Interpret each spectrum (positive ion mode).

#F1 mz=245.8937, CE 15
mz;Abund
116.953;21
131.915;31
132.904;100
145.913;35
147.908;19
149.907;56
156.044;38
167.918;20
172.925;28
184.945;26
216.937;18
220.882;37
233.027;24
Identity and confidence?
Reads as inorganic or metal-containing ion. This scan alone may not settle the call. (p = 0.78). Retention time: 0.5 min.

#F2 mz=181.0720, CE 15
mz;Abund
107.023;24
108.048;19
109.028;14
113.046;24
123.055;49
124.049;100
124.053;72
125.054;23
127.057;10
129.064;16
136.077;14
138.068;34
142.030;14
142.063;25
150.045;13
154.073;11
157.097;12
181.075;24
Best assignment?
Ion formula probably C7H9N4O2+. This scan alone may not settle the call. Some main peaks are unassigned, so the spectrum may be mixed. Retention time: 1.0 min.

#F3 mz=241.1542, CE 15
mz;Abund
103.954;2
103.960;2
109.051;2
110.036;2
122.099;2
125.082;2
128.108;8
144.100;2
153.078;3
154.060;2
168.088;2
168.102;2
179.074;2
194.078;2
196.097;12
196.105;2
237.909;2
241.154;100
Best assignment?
Ion formula probably C12H21N2O3+. This scan alone may not settle the call. (p = 0.80). Retention time: 1.1 min.
Peak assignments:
241.154 C12H21N2O3+ precursor
196.097 C10H14NO3+ (C2H7N lost)
168.102 C9H14NO2+ (C3H7NO lost)
128.108 C7H14NO+ (C5H7NO2 lost)

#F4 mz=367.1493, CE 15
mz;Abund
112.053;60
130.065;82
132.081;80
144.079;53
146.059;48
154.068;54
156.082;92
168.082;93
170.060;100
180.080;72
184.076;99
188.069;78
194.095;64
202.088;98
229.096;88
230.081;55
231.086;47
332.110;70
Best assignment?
Possibly a dimer of the ion at 184.076. Fragments with one fitting formula: 156.082 C11H10N+, 130.065 C9H8N+. Commonly read as 130.065 (indole methylene), though other structures fit. Ranked ion formulas (unconfirmed): C17H23N2O7+, score 0.41. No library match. Retention time: 1.2 min.

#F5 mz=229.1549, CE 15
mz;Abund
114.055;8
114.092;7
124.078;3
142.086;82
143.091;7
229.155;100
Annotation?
Tentatively Tmap, CC(C(=O)N1CCCC1C(=O)[O-])[N+](C)(C)C (C11H20N2O3, [M+H]+). This scan alone may not settle the call. (p = 0.67). Retention time: 1.3 min.
Candidates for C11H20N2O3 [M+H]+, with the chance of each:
Tmap, CC(C(=O)N1CCCC1C(=O)[O-])[N+](C)(C)C (67%)
other (33%)
Peak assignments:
229.155 C11H21N2O3+ precursor
142.086 C7H12NO2+ (C4H9NO lost)
114.092 C6H12NO+ (C5H9NO2 lost)
114.055 C5H8NO2+ (C6H13NO lost)

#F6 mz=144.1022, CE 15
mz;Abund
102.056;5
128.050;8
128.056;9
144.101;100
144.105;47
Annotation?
Ion formula probably C7H14NO2+. Retention time: 1.3 min.

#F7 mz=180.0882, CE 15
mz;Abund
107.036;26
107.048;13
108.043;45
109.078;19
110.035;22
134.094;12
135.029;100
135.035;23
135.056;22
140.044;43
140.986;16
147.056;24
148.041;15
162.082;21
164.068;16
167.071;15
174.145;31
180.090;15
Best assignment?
C7H10N5O+; most likely C7H9N5O as [M+H]+. No structure assigned. Some main peaks are unassigned, so the spectrum may be mixed. Retention time: 1.3 min.

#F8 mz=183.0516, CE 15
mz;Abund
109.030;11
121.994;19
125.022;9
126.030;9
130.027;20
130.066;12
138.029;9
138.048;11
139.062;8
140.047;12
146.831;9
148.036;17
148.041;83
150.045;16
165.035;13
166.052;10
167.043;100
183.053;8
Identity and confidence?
Composition C6H7N4O3+; not identified further. This scan alone may not settle the call. Some main peaks are unassigned, so the spectrum may be mixed. Retention time: 1.5 min.

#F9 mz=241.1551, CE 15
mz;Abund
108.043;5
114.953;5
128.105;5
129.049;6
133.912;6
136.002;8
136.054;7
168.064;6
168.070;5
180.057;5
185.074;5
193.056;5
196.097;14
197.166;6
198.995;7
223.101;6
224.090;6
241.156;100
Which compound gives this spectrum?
Ion formula probably C12H21N2O3+. This spectrum alone may not be enough to confirm it. Retention time: 1.7 min.

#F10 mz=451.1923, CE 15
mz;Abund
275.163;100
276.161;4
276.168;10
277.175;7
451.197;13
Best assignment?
C21H32NaO9+; most likely C21H32O9 as [M+Na]+. No structure assigned. This scan alone may not settle the call. (p = 0.91). Retention time: 2.8 min.
Peak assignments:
451.197 C21H32NaO9+ precursor
275.163 C15H24NaO3+ (C6H8O6 lost)

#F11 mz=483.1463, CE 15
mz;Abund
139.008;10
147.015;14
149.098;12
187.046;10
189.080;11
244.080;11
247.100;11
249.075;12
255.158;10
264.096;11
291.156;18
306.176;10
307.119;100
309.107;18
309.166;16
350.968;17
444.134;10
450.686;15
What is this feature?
Ion formula probably C20H28NaO12+. This scan alone may not settle the call. (p = 0.75). Retention time: 3.4 min.
Peak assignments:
307.119 C16H19O6+ (C4H9NaO6 lost)
291.156 C15H24NaO4+ (C5H4O8 lost)
187.046 C4H11O8+
149.098 C10H13O+

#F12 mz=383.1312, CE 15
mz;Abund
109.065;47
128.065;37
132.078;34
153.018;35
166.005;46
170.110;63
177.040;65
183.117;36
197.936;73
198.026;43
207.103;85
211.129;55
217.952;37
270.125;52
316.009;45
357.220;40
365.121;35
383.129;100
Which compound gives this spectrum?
Ion formula probably C16H24NaO9+. This scan alone may not settle the call. Retention time: 3.6 min.

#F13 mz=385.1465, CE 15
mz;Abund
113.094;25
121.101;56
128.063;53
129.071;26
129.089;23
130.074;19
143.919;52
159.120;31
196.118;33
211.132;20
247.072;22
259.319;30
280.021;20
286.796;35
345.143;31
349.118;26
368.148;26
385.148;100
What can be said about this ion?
Composition C16H26NaO9+; not identified further. This scan alone may not settle the call. Some main peaks are unassigned, so the spectrum may be mixed. Retention time: 3.6 min.

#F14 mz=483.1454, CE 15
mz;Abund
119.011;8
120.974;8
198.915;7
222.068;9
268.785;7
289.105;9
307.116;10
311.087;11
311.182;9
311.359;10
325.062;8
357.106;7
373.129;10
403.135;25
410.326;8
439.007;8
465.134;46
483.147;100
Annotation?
Ion formula probably C20H28NaO12+. This scan alone may not settle the call. Retention time: 4.0 min.

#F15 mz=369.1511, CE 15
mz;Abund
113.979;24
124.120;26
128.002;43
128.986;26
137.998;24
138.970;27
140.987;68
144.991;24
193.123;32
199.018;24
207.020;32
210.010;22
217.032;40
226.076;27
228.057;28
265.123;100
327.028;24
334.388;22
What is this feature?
Ion formula probably C16H26NaO8+. This scan alone may not settle the call. Some main peaks are unassigned, so the spectrum may be mixed. Retention time: 4.4 min.

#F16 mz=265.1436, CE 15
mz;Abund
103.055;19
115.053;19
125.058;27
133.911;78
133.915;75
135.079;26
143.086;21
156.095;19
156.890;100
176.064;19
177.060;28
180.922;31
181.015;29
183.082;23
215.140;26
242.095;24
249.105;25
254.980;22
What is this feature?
Ion formula probably C15H21O4+. This scan alone may not settle the call. Some main peaks are unassigned, so the spectrum may be mixed. Retention time: 4.6 min.

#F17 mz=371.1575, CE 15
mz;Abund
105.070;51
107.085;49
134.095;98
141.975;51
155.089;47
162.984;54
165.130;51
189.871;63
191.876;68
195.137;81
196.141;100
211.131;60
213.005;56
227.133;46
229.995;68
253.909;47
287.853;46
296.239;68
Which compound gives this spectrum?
Fragments with one fitting formula: 107.085 C8H11+, 105.070 C8H9+. Formula: undetermined. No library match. Retention time: 4.6 min.

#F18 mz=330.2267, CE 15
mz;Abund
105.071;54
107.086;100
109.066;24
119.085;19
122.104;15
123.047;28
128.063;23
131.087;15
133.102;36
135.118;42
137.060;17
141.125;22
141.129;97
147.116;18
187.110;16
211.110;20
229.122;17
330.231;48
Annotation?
Ion formula probably C17H32NO5+. This scan alone may not settle the call. (p = 0.86). Retention time: 4.8 min.
Peak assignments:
330.231 C17H32NO5+ precursor
147.116 C11H15+ (C6H17NO5 lost)
141.129 C9H17O+ (C8H15NO4 lost)
137.060 C8H9O2+ (C9H23NO3 lost)
133.102 C10H13+ (C7H19NO5 lost)
119.085 C9H11+
109.066 C7H9O+
107.086 C8H11+
105.071 C8H9+

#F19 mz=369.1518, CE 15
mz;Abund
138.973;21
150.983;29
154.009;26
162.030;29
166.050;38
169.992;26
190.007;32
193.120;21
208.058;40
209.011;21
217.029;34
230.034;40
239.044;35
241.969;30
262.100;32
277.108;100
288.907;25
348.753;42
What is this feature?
Ion formula probably C16H26NaO8+. This scan alone may not settle the call. Some main peaks are unassigned, so the spectrum may be mixed. Retention time: 5.2 min.

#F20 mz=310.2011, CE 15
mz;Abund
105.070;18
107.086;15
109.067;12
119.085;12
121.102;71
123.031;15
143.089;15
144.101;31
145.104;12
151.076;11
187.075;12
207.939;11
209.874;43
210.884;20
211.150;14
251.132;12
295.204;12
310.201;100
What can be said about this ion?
Ion formula probably C17H28NO4+. Retention time: 6.0 min.

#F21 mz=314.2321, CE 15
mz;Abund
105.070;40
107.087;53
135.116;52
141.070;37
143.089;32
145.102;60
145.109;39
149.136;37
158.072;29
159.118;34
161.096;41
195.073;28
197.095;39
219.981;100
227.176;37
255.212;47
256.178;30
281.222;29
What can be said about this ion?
Composition C17H32NO4+; not identified further. This scan alone may not settle the call. Some main peaks are unassigned, so the spectrum may be mixed. Retention time: 6.6 min.

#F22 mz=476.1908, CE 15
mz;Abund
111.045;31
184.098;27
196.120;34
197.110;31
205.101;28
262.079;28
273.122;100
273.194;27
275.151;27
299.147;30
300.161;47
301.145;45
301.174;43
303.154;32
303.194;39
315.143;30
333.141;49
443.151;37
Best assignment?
Losses from the precursor: C6H8O6 to 300.161. Formula: undetermined. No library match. Retention time: 6.8 min.

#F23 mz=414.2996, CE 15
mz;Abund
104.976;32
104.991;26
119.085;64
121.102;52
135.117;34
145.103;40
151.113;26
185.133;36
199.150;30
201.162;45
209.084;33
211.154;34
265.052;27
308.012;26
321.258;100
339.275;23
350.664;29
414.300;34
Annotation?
Ion formula probably C26H40NO3+. Retention time: 7.3 min.

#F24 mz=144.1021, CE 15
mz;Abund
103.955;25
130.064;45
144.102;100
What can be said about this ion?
Composition C7H14NO2+; not identified further. This scan alone may not settle the call. Retention time: 9.3 min.

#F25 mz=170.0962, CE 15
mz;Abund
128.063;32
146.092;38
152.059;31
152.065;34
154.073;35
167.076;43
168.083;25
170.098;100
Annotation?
Ion formula probably C12H12N+. Some main peaks are unassigned, so the spectrum may be mixed. Retention time: 9.3 min.

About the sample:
Instrument: Waters SYNAPT G2-S
